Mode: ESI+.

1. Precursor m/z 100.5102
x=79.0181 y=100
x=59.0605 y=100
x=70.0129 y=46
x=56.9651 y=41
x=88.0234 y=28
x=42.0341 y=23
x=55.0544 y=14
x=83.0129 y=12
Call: Formula: undetermined. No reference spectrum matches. tR 205 s. CE 30.

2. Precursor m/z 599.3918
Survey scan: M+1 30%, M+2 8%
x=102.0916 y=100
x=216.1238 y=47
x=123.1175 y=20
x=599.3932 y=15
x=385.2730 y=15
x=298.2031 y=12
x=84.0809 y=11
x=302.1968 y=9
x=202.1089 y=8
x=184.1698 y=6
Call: By mass alone: 123.1175 C9H15+, 102.0916 C5H12NO+, 84.0809 C5H10N+. Formula: undetermined. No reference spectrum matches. tR 217 s. CE 30.

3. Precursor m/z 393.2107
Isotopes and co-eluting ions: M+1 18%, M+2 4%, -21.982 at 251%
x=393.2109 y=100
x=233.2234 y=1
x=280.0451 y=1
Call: Ion formula C16H34NaO9+; adduct and structure open. Another ion of the same compound would help confirm this. tR 216 s. CE 30.

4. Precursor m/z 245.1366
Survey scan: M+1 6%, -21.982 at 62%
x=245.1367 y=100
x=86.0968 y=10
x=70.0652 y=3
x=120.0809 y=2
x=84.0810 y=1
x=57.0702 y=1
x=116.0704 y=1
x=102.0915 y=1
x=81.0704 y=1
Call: By mass alone: 120.0809 C8H10N+, 102.0915 C5H12NO+, 86.0968 C5H12N+, 84.0810 C5H10N+, 81.0704 C6H9+, 70.0652 C4H8N+, 57.0702 C4H9+. Formula: undetermined. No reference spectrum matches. tR 212 s. CE 30.

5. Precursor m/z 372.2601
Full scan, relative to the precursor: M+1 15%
x=89.0600 y=100 C4H9O2+
x=133.0865 y=80 C6H13O3+
Call: C16H38NO8+; most likely C16H34O8 as [M+NH4]+. No structure assigned. tR 201 s. CE 30.
Structure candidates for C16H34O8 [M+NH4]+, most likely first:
  CCOCCOCCOCCOCCOCCOCCOCCO (0.30)
  other (0.70)

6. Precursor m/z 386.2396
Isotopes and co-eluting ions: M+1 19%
x=102.0915 y=100
x=103.0394 y=53 C4H7O3+
x=89.0601 y=44 C4H9O2+
x=123.1175 y=29 C9H15+
x=202.1075 y=28 C9H16NO4+
x=87.0442 y=20 C4H7O2+
x=255.7448 y=18
x=239.0109 y=17
x=114.8653 y=16
Call: Tentative composition C16H36NO9+. This spectrum alone may not be enough to confirm it. tR 207 s. CE 30.

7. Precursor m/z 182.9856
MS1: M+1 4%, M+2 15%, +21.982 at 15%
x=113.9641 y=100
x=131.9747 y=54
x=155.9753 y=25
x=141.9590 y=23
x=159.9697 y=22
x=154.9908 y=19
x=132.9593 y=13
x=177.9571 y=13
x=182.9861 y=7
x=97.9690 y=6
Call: Likely inorganic or metal-containing ion. tR 202 s. CE 30.

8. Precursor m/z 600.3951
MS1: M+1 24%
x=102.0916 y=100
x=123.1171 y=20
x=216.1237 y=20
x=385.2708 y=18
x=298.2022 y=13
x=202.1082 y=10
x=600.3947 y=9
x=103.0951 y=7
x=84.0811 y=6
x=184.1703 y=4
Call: By mass alone: 123.1171 C9H15+, 102.0916 C5H12NO+, 84.0811 C5H10N+. Formula: undetermined. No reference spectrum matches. tR 219 s. CE 30.

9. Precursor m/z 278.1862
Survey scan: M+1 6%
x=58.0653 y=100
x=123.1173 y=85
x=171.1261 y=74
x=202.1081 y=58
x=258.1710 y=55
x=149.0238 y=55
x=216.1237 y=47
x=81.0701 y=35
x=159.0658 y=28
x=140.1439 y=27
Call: Likely multiply charged ion. Another ion of the same compound would help confirm this. tR 220 s. CE 30.

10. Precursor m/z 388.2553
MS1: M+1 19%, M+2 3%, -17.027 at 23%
x=89.0600 y=100 C4H9O2+
x=133.0864 y=41 C6H13O3+
x=90.0634 y=31
x=134.0897 y=16
x=149.0239 y=7 C8H5O3+
x=177.1130 y=7 C8H17O4+
x=87.0440 y=4 C4H7O2+
x=135.0912 y=4
x=178.1171 y=4
x=91.0643 y=3
Call: Likely Octaethylene glycol, OCCOCCOCCOCCOCCOCCOCCOCCO (C16H34O9, [M+NH4]+). Likely class: Organooxygen compounds. tR 216 s. CE 30.
Structure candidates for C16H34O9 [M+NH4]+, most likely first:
  Octaethylene glycol, OCCOCCOCCOCCOCCOCCOCCOCCO (0.78)
  other (0.22)

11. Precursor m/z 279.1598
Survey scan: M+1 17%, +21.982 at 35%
x=149.0236 y=100 C8H5O3+
x=150.0275 y=12
x=136.4681 y=9
x=178.3825 y=9
x=62.3255 y=8
Call: Ion formula C16H23O4+; adduct and structure open. Likely class: Benzene and substituted derivatives. This scan alone may not settle the call. tR 208 s. CE 30.
Structure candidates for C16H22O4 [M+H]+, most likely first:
  Dibutyl phthalate, CCCCOC(=O)c1ccccc1C(=O)OCCCC (0.24)
  Diisobutyl phthalate, CC(C)COC(=O)c1ccccc1C(=O)OCC(C)C (0.03)
  Octyl hydrogen phthalate, CCCCCCCCOC(=O)c1ccccc1C(=O)O (0.03)
  other (0.70)

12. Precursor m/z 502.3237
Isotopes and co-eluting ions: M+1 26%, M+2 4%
x=502.3233 y=100 precursor
x=132.1025 y=42 C6H14NO2+
x=114.0916 y=29 C6H12NO+
x=220.1557 y=28 C10H22NO4+
x=264.1815 y=22 C12H26NO5+
x=308.2074 y=17 C14H30NO6+
x=352.2330 y=16
x=432.0201 y=11
x=97.9717 y=10
x=440.2887 y=10
Call: Tentative composition C22H48NO11+. tR 203 s. CE 30.

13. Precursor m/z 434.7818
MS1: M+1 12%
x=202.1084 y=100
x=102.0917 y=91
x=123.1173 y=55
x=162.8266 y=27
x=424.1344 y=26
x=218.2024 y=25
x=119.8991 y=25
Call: Likely multiply charged ion. Another ion of the same compound would help confirm this. tR 213 s. CE 30.

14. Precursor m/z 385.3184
x=103.0392 y=100 C4H7O3+
x=89.0599 y=73
x=322.2495 y=72 C18H32N3O2+
x=340.2609 y=52 C18H34N3O3+
x=87.0442 y=35 C4H7O2+
x=133.0863 y=27
x=102.0918 y=26 C5H12NO+
x=202.1081 y=13
x=123.1173 y=12 C9H15+
x=227.1763 y=10 C12H23N2O2+
Call: Tentative composition C20H41N4O3+. This spectrum alone may not be enough to confirm it. The spectrum may be mixed. tR 219 s. CE 30.
Structure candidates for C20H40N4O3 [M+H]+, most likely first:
  CC(=O)NCCCCCCNC(=O)CCCCC(=O)NCCCCCCN (in silico) (0.12)
  other (0.88)

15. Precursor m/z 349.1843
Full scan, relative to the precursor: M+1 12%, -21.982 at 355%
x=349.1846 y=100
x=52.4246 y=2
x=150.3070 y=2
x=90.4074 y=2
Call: Ion formula C14H30NaO8+; adduct and structure open. Another ion of the same compound would help confirm this. tR 200 s. CE 30.

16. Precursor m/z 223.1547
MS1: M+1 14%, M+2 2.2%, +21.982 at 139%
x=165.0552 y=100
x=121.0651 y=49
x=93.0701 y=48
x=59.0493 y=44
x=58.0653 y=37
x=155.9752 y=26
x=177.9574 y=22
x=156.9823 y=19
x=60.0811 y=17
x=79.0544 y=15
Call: Tentative composition C10H23O5+. Much of the strong signal is not assigned to this ion. tR 206 s. CE 30.

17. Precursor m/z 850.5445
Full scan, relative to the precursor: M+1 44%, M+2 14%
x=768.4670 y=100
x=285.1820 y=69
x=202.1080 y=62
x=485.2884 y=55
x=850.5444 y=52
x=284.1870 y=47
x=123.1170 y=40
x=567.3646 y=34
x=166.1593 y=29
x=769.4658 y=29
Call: By mass alone: 166.1593 C11H20N+, 123.1170 C9H15+. Formula: undetermined. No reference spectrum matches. tR 216 s. CE 30.

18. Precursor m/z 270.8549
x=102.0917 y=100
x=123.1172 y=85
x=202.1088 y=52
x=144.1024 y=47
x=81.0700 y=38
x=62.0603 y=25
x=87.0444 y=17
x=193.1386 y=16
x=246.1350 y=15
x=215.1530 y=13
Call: By mass alone: 62.0603 C2H8NO+. Formula: undetermined. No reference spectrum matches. The spectrum may be mixed. tR 210 s. CE 30.

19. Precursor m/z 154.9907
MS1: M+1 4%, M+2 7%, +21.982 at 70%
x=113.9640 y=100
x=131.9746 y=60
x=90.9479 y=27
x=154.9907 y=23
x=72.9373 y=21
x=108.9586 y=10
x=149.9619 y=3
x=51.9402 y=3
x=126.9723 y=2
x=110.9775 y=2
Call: Likely inorganic or metal-containing ion. tR 205 s. CE 30.

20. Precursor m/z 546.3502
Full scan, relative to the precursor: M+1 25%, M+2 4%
x=546.3500 y=100 precursor
x=114.0916 y=27 C6H12NO+
x=264.1815 y=26 C12H26NO5+
x=176.1288 y=25 C8H18NO3+
x=308.2080 y=24 C14H30NO6+
x=352.2344 y=19 C16H34NO7+
x=220.1553 y=13 C10H22NO4+
x=70.0654 y=11 C4H8N+
x=440.2873 y=10 C20H42NO9+
x=396.2607 y=7 C18H38NO8+
Call: C24H52NO12+; most likely C24H51NO12 as [M+H]+. No structure assigned. tR 210 s. CE 30.
Structure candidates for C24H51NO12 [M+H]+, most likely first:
  OCCOCCOCCOCCOCCOCCNCCOCCOCCOCCOCCOCCO (0.10)
  OCCOCCOCCOCCNCCOCCOCCOCCOCCOCCOCCOCCO (0.08)
  OCCOCCOCCOCCOCCNCCOCCOCCOCCOCCOCCOCCO (0.05)
  other (0.77)

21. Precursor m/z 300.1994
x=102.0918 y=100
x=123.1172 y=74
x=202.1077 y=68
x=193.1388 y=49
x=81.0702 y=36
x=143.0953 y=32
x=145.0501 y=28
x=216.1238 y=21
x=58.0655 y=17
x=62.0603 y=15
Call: Likely multiply charged ion. Another ion of the same compound would help confirm this. The spectrum may be mixed. tR 221 s. CE 30.

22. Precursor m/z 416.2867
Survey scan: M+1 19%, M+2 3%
x=89.0601 y=100 C4H9O2+
x=133.0863 y=53 C6H13O3+
x=216.1230 y=23 C10H18NO4+
x=89.0668 y=13
Call: Tentative composition C18H42NO9+. Likely class: Organooxygen compounds. tR 216 s. CE 30.

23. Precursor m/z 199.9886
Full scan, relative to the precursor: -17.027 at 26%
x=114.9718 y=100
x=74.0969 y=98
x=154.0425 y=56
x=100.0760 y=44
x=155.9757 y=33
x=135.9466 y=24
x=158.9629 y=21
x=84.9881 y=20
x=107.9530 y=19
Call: Likely metal adduct ion. tR 210 s. CE 30.

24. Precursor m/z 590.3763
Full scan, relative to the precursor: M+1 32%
x=590.3759 y=100 precursor
x=114.0916 y=31 C6H12NO+
x=308.2082 y=27 C14H30NO6+
x=352.2346 y=26 C16H34NO7+
x=264.1819 y=22 C12H26NO5+
x=396.2590 y=17
x=220.1543 y=14 C10H22NO4+
x=176.1288 y=13 C8H18NO3+
x=70.0653 y=10 C4H8N+
x=89.0600 y=8 C4H9O2+
Call: Tentative composition C26H56NO13+. tR 216 s. CE 30.
Structure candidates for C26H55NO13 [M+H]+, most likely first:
  OCCOCCOCCOCCOCCOCCNCCOCCOCCOCCOCCOCCOCCO (0.06)
  NCCOCCOCCOCCOCCOCCOCCOCCOCCOCCOCCOCCOCCO (0.05)
  other (0.89)

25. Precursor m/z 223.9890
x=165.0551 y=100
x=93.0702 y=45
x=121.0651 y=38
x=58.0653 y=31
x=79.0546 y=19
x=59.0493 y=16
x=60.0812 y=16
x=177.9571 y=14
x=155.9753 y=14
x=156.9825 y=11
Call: Formula: undetermined. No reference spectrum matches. The spectrum may be mixed. tR 207 s. CE 30.

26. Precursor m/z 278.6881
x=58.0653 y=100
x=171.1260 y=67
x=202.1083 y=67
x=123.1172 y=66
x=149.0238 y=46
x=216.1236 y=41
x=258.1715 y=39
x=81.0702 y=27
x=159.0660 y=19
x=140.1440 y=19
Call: By mass alone: 58.0653 C3H8N+. Formula: undetermined. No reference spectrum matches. The spectrum may be mixed. tR 220 s. CE 30.

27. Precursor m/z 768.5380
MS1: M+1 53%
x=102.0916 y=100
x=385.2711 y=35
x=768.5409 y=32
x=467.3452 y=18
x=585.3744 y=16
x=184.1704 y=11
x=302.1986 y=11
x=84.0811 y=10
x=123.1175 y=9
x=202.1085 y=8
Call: By mass alone: 123.1175 C9H15+, 102.0916 C5H12NO+, 84.0811 C5H10N+. Formula: undetermined. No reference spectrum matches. tR 200 s. CE 30.

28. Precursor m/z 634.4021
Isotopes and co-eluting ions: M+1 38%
x=634.4030 y=100 precursor
x=352.2339 y=35 C16H34NO7+
x=308.2084 y=29 C14H30NO6+
x=114.0918 y=25 C6H12NO+
x=396.2609 y=23 C18H38NO8+
x=264.1815 y=16 C12H26NO5+
x=440.2852 y=11
x=70.0655 y=6 C4H8N+
x=220.1555 y=5 C10H22NO4+
x=89.0602 y=4 C4H9O2+
Call: Tentative composition C28H60NO14+. tR 219 s. CE 30.
Structure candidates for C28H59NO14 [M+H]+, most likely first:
  NCCOCCOCCOCCOCCOCCOCCOCCOCCOCCOCCOCCOCCOCCO (0.06)
  OCCOCCOCCOCCOCCOCCOCCNCCOCCOCCOCCOCCOCCOCCO (0.06)
  OCCOCCOCCOCCOCCOCCNCCOCCOCCOCCOCCOCCOCCOCCO (0.05)
  other (0.83)

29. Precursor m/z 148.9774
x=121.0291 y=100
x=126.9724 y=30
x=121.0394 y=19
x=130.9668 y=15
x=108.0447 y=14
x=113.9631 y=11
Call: Probably not a sample metabolite as such: iron adduct ion, FeC3H6N2Na+. The spectrum may be mixed. tR 212 s. CE 30.

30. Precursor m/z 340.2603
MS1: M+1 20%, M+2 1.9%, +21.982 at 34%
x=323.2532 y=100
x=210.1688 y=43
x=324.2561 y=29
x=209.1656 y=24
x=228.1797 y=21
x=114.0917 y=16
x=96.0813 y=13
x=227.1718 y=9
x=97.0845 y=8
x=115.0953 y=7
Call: Ion formula C18H34N3O3+; adduct and structure open. This scan alone may not settle the call. Much of the strong signal is not assigned to this ion. tR 220 s. CE 30.

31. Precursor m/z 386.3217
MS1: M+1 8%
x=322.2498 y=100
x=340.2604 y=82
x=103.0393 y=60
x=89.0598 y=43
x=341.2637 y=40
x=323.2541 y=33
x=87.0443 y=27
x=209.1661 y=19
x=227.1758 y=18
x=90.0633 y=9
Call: By mass alone: 103.0393 C4H7O3+, 89.0598 C4H9O2+, 87.0443 C4H7O2+. Formula: undetermined. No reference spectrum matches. tR 219 s. CE 30.

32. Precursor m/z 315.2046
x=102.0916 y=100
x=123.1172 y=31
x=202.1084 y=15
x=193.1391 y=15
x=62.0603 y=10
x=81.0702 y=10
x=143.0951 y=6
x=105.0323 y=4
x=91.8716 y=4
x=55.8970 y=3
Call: By mass alone: 123.1172 C9H15+, 102.0916 C5H12NO+, 81.0702 C6H9+, 62.0603 C2H8NO+. Formula: undetermined. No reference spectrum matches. tR 202 s. CE 30.

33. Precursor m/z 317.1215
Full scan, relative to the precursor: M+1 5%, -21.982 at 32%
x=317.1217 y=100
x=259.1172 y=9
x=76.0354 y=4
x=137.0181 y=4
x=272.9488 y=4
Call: Tentative composition C12H22NaO8+. tR 216 s. CE 30.

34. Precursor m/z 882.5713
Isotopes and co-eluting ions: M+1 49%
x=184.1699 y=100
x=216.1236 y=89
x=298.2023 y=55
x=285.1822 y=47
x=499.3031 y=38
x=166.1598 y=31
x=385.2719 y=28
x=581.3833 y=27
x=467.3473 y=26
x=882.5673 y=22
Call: By mass alone: 166.1598 C11H20N+. Formula: undetermined. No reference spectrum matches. tR 215 s. CE 30.

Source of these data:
Acquired on: Thermo Orbitrap Exploris 120
Sample: material: sterilized milk culture; method: positive ion mode; group: thermophile; treatment: thermophilic isolate inoculated, 55 C for 48 hours; strain: isolate FR1; chromatography: Reversed phase; ACQUITY UPLC HSS T3 (150 x 2.1mm,1.8um)
Project: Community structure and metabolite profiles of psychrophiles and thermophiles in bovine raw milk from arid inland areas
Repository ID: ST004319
